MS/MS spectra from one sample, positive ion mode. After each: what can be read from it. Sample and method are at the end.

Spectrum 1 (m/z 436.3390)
{"data": [[149.0228,0.31,"C8H5O3+"],[167.0339,0.06,"C8H7O4+"],[249.2073,0.16,"C13H29O4+ (loss of C13H17N)"],[278.2088,0.25],[279.1600,0.06,"C16H23O4+ (loss of C10H23N)"],[294.2040,0.11,"C17H28NO3+ (loss of C9H18O)"],[390.3344,0.06,"C25H44NO2+ (loss of CH2O2)"],[391.2845,0.33,"C24H39O4+ (loss of C2H7N)"],[434.3233,0.07],[436.3421,1.00,"C26H46NO4+ (precursor)"]]}
Result: The ion is C26H46NO4+. Likely class: Benzene and substituted derivatives. This scan alone may not settle the call. Observed at 232 s.

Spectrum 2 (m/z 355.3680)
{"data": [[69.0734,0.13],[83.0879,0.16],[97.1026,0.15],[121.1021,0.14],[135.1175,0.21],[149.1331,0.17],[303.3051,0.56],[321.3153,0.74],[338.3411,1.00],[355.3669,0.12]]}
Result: Ion formula probably C22H47N2O+. Observed at 264 s.

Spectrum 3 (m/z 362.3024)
{"data": [[242.0045,0.03],[253.2464,0.03],[257.1854,0.03],[283.2643,0.03,"C18H35O2+ (loss of C3H6NNa)"],[327.2210,0.06],[327.2525,0.19],[327.2877,0.11],[332.2922,0.49,"C20H39NNaO+ (loss of CH2O)"],[345.2999,0.10],[362.3026,1.00,"C21H41NNaO2+ (precursor)"]]}
Result: C21H41NNaO2+; most likely C21H41NO2 as [M+Na]+. No structure assigned. This ion alone may not settle the call. Observed at 208 s.

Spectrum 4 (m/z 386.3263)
{"data": [[81.0712,0.30],[95.0864,0.36,"C7H11+"],[163.1476,0.59,"C12H19+"],[173.1320,0.64,"C13H17+"],[175.1473,0.61,"C13H19+"],[181.1580,0.39,"C12H21O+"],[193.1582,0.46,"C13H21O+ (loss of C9H23NO3)"],[209.1532,0.31,"C13H21O2+ (loss of C9H23NO2)"],[228.1947,1.00,"C13H26NO2+ (loss of C9H18O2)"],[244.1897,0.77,"C13H26NO3+ (loss of C9H18O)"]]}
Result: Ion formula probably C22H44NO4+. This scan alone may not settle the call. Observed at 195 s.

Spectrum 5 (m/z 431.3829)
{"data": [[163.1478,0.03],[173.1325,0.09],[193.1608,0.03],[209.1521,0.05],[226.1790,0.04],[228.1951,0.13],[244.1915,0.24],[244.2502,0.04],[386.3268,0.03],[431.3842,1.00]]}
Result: Precursor loses C2H7N to 386.3268. By mass alone: 173.1325 C13H17+, 163.1478 C12H19+. Tentative formulas, best first: C24H51N2O4+ (score 0.47, explains 92%). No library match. Observed at 179 s.

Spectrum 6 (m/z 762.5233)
{"data": [[285.2415,0.11,"C17H33O3+"],[311.2574,0.87,"C19H35O3+"],[313.2766,0.15,"C22H35N+•"],[337.2727,1.00,"C21H37O3+"],[339.2867,0.10,"C21H39O3+"],[363.2925,0.09],[546.4598,0.14,"C35H62O4+•"],[709.4768,0.18,"C40H70O8P+ (loss of 2 H2O + NH3)"],[727.4927,0.26,"C40H72O9P+ (loss of H2O + NH3)"],[745.4990,0.64,"C40H74O10P+ (loss of NH3)"]]}
Result: Ion formula probably C40H77NO10P+. Observed at 285 s.

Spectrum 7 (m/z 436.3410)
{"data": [[71.0869,0.11],[85.1041,0.10],[149.0231,0.62,"C8H5O3+"],[167.0328,0.09,"C8H7O4+"],[275.1625,0.19],[279.1589,0.12,"C16H23O4+ (loss of C10H23N)"],[391.2821,0.49,"C24H39O4+ (loss of C2H7N)"],[419.3131,1.00,"C26H43O4+ (loss of NH3)"],[419.3874,0.78],[436.3383,0.92,"C26H46NO4+ (precursor)"]]}
Result: Tentatively Diisononyl phthalate, CC(C)CCCCCCOC(=O)c1ccccc1C(=O)OCCCCCCC(C)C or a related isomer (C26H42O4, [M+NH4]+). Likely class: Benzene and substituted derivatives. Observed at 286 s.
Ranked candidates for C26H42O4 [M+NH4]+: Diisononyl phthalate, CC(C)CCCCCCOC(=O)c1ccccc1C(=O)OCCCCCCC(C)C, p=0.40; bis(3,5,5-trimethylhexyl) benzene-1,3-dicarboxylate, CC(CCOC(=O)c1cccc(C(=O)OCCC(C)CC(C)(C)C)c1)CC(C)(C)C, p=0.05; Dinonyl phthalate, CCCCCCCCCOC(=O)c1ccccc1C(=O)OCCCCCCCCC, p=0.04; bis(3,5,5-trimethylhexyl) benzene-1,4-dicarboxylate, CC(CCOC(=O)c1ccc(C(=O)OCCC(C)CC(C)(C)C)cc1)CC(C)(C)C, p=0.04; something else, p=0.47

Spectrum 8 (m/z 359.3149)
{"data": [[57.0743,0.04],[71.0868,0.05],[85.1049,0.04],[95.0860,0.05,"C7H11+"],[97.1020,0.03],[267.2693,0.24,"C18H35O+ (loss of C3H8O3)"],[285.2820,0.05],[341.3046,1.00,"C21H41O3+ (loss of H2O)"],[342.0934,0.10],[359.3153,0.38,"C21H43O4+ (precursor)"]]}
Result: Probably MG 18:0, C21H42O4, as [M+H]+. Observed at 220 s.

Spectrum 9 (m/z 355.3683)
{"data": [[59.0638,0.03],[199.0665,0.03],[255.1278,0.01],[295.2210,0.02],[299.1549,0.04],[303.3017,0.02],[310.3084,0.33,"C20H40NO+ (loss of C2H7N)"],[321.3132,0.04],[338.3401,0.33,"C22H44NO+ (loss of NH3)"],[355.3654,1.00,"C22H47N2O+ (precursor)"]]}
Result: Ion formula probably C22H47N2O+. This scan alone may not settle the call. Observed at 210 s.
Ranked candidates for C22H46N2O [M+H]+: N-[2-(dimethylamino)ethyl]octadecanamide, CCCCCCCCCCCCCCCCCC(=O)NCCN(C)C, p=0.24; N-[2-(dimethylamino)ethyl]-16-methylheptadecanamide, CC(C)CCCCCCCCCCCCCCC(=O)NCCN(C)C, p=0.07; N-[3-(dimethylamino)propyl]heptadecanamide, CCCCCCCCCCCCCCCCC(=O)NCCCN(C)C, p=0.03; something else, p=0.66

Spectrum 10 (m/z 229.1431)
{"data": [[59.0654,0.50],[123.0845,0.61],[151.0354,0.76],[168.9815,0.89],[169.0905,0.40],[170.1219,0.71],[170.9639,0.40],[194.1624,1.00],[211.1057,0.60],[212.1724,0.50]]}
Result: Ion formula probably C12H21O4+. This scan alone may not settle the call. Much of the strong signal is not assigned to this ion. Observed at 204 s.

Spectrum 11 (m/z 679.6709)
{"data": [[312.3237,0.10,"C20H42NO+"],[322.3172,0.04],[339.3420,0.13],[340.3444,0.19],[341.0908,0.03],[341.3500,0.09],[342.0951,0.04],[350.3403,1.00,"C23H44NO+"],[368.3606,0.03],[679.6774,0.33,"C43H87N2O3+ (precursor)"]]}
Result: Ion formula probably C43H87N2O3+. This scan alone may not settle the call. Observed at 262 s.

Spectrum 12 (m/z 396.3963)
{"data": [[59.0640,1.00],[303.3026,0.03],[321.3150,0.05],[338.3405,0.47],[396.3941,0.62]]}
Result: Ion formula probably C24H50N3O+. This ion alone may not settle the call. Observed at 266 s.

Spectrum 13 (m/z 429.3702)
{"data": [[59.0640,0.02],[149.0954,0.02,"C10H13O+"],[165.0906,0.32,"C10H13O2+"],[177.0916,0.01,"C11H13O2+"],[191.1065,0.05,"C12H15O2+"],[205.1215,0.02,"C13H17O2+"],[309.1704,0.01],[369.2199,0.01],[383.3315,0.04,"C27H43O+ (loss of C2H6O)"],[429.3721,1.00,"C29H49O2+ (precursor)"]]}
Result: Ion formula probably C29H49O2+. Observed at 231 s.
Ranked candidates for C29H48O2 [M+H]+: Cc1c(C)c2c(c(C)c1O)CCC(C)(C=CCC(C)CCCC(C)CCCC(C)C)O2, p=0.26; C=C(C)C(CCC(C)CCCC(C)C)CCC1(C)CCc2c(C)c(O)c(C)c(C)c2O1, p=0.03; Cc1c(C)c2c(c(C)c1O)CCC(C)(CCCC(C)CCCC(C)CCC1CC1C)O2, p=0.03; something else, p=0.68

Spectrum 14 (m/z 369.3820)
{"data": [[228.1957,0.01],[229.1993,0.02],[324.3256,0.60,"C21H42NO+ (loss of C2H7N)"],[351.3062,0.02],[369.3829,1.00,"C23H49N2O+ (precursor)"]]}
Result: C23H49N2O+; most likely C23H48N2O as [M+H]+. No structure assigned. Observed at 183 s.
Ranked candidates for C23H48N2O [M+H]+: Stearamidopropyl dimethylamine, CCCCCCCCCCCCCCCCCC(=O)NCCCN(C)C, p=0.43; N-[3-(dimethylamino)propyl]-16-methylheptadecanamide, CC(C)CCCCCCCCCCCCCCC(=O)NCCCN(C)C, p=0.28; N-[1-(dimethylamino)propan-2-yl]octadecanamide, CCCCCCCCCCCCCCCCCC(=O)NC(C)CN(C)C, p=0.07; something else, p=0.22

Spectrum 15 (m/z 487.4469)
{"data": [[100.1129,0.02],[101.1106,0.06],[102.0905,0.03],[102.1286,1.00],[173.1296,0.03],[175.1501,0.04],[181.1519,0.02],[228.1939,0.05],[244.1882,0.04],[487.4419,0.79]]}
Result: By mass alone: 102.1286 C6H16N+. Tentative formulas, best first: C28H59N2O4+ (score 0.45, explains 54%). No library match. Observed at 196 s.

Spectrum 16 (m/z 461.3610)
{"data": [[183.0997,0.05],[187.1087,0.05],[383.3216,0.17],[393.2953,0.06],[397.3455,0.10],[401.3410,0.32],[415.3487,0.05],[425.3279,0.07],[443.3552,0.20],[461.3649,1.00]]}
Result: Ion formula probably C29H49O4+. Observed at 246 s.

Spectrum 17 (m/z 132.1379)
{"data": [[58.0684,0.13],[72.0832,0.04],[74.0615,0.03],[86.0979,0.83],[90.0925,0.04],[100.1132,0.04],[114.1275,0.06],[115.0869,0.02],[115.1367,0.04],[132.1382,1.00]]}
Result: Ion formula probably C7H18NO+. This scan alone may not settle the call. Observed at 286 s.

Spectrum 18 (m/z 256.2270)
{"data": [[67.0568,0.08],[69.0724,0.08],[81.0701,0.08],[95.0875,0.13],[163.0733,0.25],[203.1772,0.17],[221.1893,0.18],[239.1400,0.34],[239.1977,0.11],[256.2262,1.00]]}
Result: Ion formula probably C15H30NO2+. Observed at 245 s.

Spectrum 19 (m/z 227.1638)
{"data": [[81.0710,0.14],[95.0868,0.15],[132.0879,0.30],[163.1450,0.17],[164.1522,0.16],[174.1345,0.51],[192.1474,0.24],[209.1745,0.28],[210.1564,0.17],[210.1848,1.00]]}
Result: The ion is C13H23O3+. This ion alone may not settle the call. Much of the strong signal is not assigned to this ion. Observed at 194 s.

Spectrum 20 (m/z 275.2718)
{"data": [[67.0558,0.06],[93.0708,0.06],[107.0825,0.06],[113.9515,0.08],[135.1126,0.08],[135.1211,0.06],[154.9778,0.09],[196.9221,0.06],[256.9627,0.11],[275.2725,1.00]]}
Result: Ion formula probably C20H35+. Observed at 212 s.

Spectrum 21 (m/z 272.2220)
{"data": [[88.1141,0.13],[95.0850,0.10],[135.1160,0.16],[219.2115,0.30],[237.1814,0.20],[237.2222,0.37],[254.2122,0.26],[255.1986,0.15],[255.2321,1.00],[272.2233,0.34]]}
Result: Ion formula probably C15H30NO3+. Much of the strong signal is not assigned to this ion. Observed at 230 s.

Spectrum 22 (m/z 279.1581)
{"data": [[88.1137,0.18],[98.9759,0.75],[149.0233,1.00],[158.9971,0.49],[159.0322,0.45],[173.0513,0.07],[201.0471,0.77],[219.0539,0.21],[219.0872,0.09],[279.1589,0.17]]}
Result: Likely calcium adduct ion: CaC10H27N2O4+. Observed at 227 s.

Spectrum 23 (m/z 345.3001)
{"data": [[57.0735,0.04],[71.0876,0.04],[85.1030,0.03],[95.0861,0.04],[109.1013,0.03],[253.2526,0.21,"C17H33O+ (loss of C3H8O3)"],[271.2608,0.06,"C17H35O2+ (loss of C3H6O2)"],[327.2887,1.00,"C20H39O3+ (loss of H2O)"],[328.0775,0.12],[345.2971,0.30,"C20H41O4+ (precursor)"]]}
Result: Tentatively the lipid MG 17:0 (C20H40O4, [M+H]+). Observed at 189 s.

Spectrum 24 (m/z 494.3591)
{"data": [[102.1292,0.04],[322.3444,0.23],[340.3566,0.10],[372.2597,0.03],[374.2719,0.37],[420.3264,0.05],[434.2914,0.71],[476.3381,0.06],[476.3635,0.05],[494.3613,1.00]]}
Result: The ion is C25H53NO6P+. This scan alone may not settle the call. Observed at 229 s.

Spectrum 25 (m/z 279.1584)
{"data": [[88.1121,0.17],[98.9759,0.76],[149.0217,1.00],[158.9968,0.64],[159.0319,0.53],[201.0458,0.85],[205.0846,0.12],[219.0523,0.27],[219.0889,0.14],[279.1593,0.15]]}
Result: Ion formula probably C16H23O4+. May be an in-source fragment. Much of the strong signal is not assigned to this ion. Observed at 204 s.

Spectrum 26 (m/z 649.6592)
{"data": [[303.3051,0.05,"C22H39+"],[312.3248,1.00,"C20H42NO+"],[321.3146,0.10,"C22H41O+"],[338.3408,0.96,"C22H44NO+"],[649.6568,0.61,"C42H85N2O2+ (precursor)"]]}
Result: Ion formula probably C42H85N2O2+. Observed at 264 s.

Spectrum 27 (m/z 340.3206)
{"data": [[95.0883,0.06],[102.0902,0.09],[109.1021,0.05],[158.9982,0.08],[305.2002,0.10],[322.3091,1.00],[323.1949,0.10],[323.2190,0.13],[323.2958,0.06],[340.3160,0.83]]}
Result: Precursor loses H2O to 322.3091. Tentative formulas, best first: C21H42NO2+ (score 0.93, explains 37%). If right, neutral C21H41NO2, [M+H]+. Under C21H42NO2+: assigned ions: 323.2958 C21H39O2+, 322.3091 C21H40NO+, 109.1021 C8H13+, 102.0902 C5H12NO+. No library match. Observed at 207 s.

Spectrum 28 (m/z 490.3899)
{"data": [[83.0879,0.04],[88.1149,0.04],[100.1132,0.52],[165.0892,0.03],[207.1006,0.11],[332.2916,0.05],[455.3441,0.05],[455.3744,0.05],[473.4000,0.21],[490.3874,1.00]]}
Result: Ion formula probably C30H52NO4+. This scan alone may not settle the call. Observed at 206 s.

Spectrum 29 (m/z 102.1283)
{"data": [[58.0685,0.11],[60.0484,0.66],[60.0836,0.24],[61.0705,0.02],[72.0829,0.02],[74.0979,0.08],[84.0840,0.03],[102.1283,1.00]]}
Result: Ion formula probably C6H16N+. Much of the strong signal is not assigned to this ion. Observed at 206 s.

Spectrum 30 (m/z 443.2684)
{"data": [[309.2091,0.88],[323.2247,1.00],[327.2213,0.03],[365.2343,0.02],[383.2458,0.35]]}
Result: Precursor loses C2H4O2 to 383.2458. Tentative formulas, best first: C29H35N2O2+ (score 0.44, explains 88%). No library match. Observed at 190 s.

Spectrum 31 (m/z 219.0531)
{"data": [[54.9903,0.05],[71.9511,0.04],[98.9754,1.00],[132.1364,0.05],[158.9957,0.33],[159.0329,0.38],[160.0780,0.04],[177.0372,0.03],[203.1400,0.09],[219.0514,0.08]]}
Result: Reads as metal adduct ion. Observed at 248 s.

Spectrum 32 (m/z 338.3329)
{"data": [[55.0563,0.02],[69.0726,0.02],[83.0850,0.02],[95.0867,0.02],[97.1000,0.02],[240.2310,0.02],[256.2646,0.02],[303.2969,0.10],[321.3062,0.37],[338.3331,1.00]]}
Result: Precursor loses NH3 to 321.3062, H2O + NH3 to 303.2969. By mass alone: 97.1000 C7H13+, 83.0850 C6H11+. No confident formula. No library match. Observed at 227 s.

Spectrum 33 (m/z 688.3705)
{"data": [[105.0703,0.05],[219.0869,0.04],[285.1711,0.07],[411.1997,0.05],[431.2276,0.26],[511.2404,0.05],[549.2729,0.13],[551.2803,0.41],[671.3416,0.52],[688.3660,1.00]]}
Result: Precursor loses NH3 to 671.3416. By mass alone: 105.0703 C8H9+. Tentative formulas, best first: C37H54NO11+ (score 0.22, explains 93%); C41H49F3N3O3+ (score 0.09, explains 97%). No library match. Observed at 218 s.

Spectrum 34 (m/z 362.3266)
{"data": [[57.0731,0.04],[71.0879,0.03],[81.0715,0.02],[85.1016,0.03],[95.0863,0.04],[109.1018,0.03],[253.2520,0.26,"C17H33O+ (loss of C3H11NO3)"],[271.2618,0.05,"C17H35O2+ (loss of C3H9NO2)"],[327.2885,1.00,"C20H39O3+ (loss of H2O + NH3)"],[345.2991,0.59,"C20H41O4+ (loss of NH3)"]]}
Result: Probably MG 17:0, C20H40O4, as [M+NH4]+. Observed at 189 s.

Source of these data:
Organism or sample type: Homo sapiens
Material: cultured cells
Genotype: scrambled shRNA control
Strain: GSC 8-11
Study: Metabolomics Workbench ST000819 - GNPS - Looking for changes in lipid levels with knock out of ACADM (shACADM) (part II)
